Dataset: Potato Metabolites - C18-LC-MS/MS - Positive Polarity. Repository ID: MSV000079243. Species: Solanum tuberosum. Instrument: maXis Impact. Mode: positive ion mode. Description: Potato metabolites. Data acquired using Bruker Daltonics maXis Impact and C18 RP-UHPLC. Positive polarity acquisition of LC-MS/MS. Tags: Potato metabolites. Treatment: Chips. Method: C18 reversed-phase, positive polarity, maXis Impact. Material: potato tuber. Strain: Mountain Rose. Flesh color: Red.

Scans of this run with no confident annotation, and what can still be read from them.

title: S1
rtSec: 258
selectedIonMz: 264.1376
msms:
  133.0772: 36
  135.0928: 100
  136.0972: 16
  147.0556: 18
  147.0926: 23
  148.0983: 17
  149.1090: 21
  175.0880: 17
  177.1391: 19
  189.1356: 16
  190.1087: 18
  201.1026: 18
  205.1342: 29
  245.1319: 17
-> No formula scored well. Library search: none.

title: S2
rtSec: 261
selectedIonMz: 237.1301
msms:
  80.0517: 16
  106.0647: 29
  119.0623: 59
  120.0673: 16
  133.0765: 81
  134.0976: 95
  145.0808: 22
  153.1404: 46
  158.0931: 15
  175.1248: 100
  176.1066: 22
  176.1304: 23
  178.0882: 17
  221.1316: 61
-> No formula scored well. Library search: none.

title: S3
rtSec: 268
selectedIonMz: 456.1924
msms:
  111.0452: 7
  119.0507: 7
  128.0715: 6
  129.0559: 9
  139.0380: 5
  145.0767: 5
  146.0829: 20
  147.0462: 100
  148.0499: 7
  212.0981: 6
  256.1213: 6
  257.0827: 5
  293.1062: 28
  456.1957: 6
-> Small ions: 128.0715 C6H10NO2+, 111.0452 C6H7O2+. No formula scored well. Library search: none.

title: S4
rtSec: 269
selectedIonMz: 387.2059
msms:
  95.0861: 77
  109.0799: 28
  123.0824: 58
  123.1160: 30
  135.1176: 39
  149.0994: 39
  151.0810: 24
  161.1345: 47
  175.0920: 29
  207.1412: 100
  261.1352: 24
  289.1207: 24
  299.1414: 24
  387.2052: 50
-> Mass differences fit C6H12O6 to 207.1412. Small ions: 135.1176 C10H15+, 95.0861 C7H11+. No formula scored well. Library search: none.

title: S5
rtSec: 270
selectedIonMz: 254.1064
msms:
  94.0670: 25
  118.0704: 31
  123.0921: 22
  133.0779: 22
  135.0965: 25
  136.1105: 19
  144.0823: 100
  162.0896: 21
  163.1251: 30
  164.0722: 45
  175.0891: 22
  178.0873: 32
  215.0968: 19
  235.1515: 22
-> Small ions: 123.0921 C7H11N2+. No formula scored well. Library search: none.

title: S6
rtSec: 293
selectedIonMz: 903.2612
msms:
  271.0615: 100  # C15H11O5+
  272.0632: 23
  287.0568: 10  # C15H11O6+
  288.0608: 3
  433.1128: 15  # C21H21O10+
  434.1131: 6
  449.1061: 3
  687.2064: 4
  741.2026: 12  # C36H37O17+
  742.2064: 7
  903.2672: 14
-> C42H47O22+; most likely C42H47O22 as [M]+. No structure assigned. Likely class: Flavonoids. (p = 0.87).
Candidates, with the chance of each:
O=C(C=Cc1ccc(O)cc1)OCC1OC(Oc2cc3c(OC4OC(CO)C(O)C(O)C4O)cc(=O)cc-3oc2-c2ccc(O)cc2)C(OC2OC(CO)C(O)C(O)C2O)C(O)C1O as [M+H]+, p=0.05
O=C(C=Cc1ccc(O)cc1)OCC1OC(OC2C(Oc3cc4c(OC5OC(CO)C(O)C(O)C5O)cc(O)cc4[o+]c3-c3ccc(O)cc3)OC(CO)C(O)C2O)C(O)C(O)C1O as [M]+, p=0.05
not listed, p=0.90

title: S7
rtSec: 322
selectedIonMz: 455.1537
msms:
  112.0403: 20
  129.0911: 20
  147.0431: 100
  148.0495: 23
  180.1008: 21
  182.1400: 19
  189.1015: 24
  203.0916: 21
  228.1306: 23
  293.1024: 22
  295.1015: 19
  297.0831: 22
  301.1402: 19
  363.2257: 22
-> Mass differences fit C6H10O5 to 293.1024. Small ions: 112.0403 C5H6NO2+. No formula scored well. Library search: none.

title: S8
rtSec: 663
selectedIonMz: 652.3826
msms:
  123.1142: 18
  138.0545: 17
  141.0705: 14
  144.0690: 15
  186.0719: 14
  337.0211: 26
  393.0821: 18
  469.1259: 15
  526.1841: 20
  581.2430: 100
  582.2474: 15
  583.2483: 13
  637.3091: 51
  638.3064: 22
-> Small ions: 141.0705 C11H9+. No formula scored well. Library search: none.
